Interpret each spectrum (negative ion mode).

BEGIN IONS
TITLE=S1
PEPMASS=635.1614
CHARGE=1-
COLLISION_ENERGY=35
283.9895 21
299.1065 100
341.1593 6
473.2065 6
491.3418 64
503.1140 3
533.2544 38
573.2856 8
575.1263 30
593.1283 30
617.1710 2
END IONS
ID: Tentative composition C29H31O16-. This scan alone may not settle the call. Some main peaks are unassigned, so the spectrum may be mixed. Eluted at 50.0 min.

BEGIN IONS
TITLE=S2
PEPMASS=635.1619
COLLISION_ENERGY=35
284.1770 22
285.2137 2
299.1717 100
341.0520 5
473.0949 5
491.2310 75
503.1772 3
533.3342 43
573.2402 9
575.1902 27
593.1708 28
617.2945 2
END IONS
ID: Tentative composition C29H31O16-. This scan alone may not settle the call. Some main peaks are unassigned, so the spectrum may be mixed. Eluted at 50.0 min.

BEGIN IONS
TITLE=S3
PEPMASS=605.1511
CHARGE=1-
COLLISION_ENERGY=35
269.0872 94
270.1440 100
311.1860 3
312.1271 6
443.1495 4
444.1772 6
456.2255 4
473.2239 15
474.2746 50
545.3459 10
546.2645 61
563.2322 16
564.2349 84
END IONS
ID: Tentative composition C28H29O15-. Some main peaks are unassigned, so the spectrum may be mixed. Eluted at 49.9 min.

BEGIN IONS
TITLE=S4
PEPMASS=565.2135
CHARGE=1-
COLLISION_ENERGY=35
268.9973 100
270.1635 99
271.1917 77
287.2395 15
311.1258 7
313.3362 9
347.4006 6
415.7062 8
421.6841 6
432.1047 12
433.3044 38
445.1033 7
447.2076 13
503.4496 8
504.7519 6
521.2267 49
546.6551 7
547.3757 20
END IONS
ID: Unknown. Eluted at 50.0 min.

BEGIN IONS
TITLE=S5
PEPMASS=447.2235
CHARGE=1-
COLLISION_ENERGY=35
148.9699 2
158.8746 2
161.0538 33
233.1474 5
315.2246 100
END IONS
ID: Tentative composition C21H35O10-. This ion alone may not settle the call. Some main peaks are unassigned, so the spectrum may be mixed. Eluted at 50.0 min.

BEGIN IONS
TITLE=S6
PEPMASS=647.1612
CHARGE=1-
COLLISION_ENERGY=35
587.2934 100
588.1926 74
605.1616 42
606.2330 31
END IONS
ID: Composition C30H31O16-; not identified further. This scan alone may not settle the call. Some main peaks are unassigned, so the spectrum may be mixed. Eluted at 49.8 min.

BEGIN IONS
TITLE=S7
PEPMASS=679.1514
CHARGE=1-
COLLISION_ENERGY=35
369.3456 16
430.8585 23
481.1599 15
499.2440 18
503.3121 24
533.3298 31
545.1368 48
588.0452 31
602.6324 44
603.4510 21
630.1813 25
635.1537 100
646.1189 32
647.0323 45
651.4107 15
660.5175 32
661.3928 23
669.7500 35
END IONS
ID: Tentative composition C30H31O18-. Some main peaks are unassigned, so the spectrum may be mixed. Eluted at 50.0 min.

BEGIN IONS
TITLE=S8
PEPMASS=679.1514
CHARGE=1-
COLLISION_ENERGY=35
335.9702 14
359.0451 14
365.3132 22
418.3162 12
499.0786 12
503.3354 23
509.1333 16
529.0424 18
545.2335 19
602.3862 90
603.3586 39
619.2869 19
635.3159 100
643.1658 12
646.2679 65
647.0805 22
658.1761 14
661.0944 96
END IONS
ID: Tentative composition C30H31O18-. Some main peaks are unassigned, so the spectrum may be mixed. Eluted at 50.0 min.

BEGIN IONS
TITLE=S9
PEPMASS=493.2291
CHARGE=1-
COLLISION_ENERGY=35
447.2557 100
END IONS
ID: Tentative composition C22H37O12-. This scan alone may not settle the call. Some main peaks are unassigned, so the spectrum may be mixed. Eluted at 50.1 min.

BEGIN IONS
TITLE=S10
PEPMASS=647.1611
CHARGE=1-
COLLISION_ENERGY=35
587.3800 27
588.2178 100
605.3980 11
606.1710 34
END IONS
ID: Composition C30H31O16-; not identified further. This scan alone may not settle the call. Some main peaks are unassigned, so the spectrum may be mixed. Eluted at 49.8 min.

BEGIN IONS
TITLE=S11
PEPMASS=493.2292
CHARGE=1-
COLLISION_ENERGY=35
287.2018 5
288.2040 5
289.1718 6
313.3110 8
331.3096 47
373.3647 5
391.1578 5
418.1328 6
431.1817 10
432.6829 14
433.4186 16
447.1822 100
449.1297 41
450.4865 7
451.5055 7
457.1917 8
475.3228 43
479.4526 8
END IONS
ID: Tentative composition C22H37O12-. This scan alone may not settle the call. Some main peaks are unassigned, so the spectrum may be mixed. Eluted at 50.0 min.

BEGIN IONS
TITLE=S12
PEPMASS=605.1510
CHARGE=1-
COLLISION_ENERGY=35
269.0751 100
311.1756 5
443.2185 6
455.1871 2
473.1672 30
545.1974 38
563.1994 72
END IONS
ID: Tentative composition C28H29O15-. This scan alone may not settle the call. Some main peaks are unassigned, so the spectrum may be mixed. Eluted at 49.7 min.

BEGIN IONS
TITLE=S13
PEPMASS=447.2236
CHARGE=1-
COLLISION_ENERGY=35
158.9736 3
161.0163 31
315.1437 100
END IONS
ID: Ion C21H35O10-, likely [M-H]- of C21H36O10; structure open. This ion alone may not settle the call. Eluted at 50.1 min.
Assigned peaks: 315.1437 = C15H23O7- (C6H12O3 lost)

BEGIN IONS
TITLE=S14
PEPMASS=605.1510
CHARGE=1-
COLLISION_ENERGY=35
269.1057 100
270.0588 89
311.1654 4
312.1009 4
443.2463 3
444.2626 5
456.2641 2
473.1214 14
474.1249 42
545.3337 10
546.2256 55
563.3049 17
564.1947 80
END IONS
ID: Composition C28H29O15-; not identified further. This scan alone may not settle the call. Some main peaks are unassigned, so the spectrum may be mixed. Eluted at 49.8 min.

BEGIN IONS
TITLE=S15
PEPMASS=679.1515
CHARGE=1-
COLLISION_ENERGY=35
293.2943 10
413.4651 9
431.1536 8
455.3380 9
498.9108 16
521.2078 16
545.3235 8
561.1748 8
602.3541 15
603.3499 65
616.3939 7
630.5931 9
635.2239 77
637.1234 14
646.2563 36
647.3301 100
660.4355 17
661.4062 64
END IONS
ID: Tentative composition C30H31O18-. Some main peaks are unassigned, so the spectrum may be mixed. Eluted at 50.0 min.

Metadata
Listed for the study as a whole: Petroselinum crispum, blank sample
Acquired on: LTQ-FT (Thermo Fisher Scientific)
This injection: tissue: shoot; treatment: greenhouse grown, 15N labeled; cultivar: Paramount
Project: LC-MS analysis of parsley
Repository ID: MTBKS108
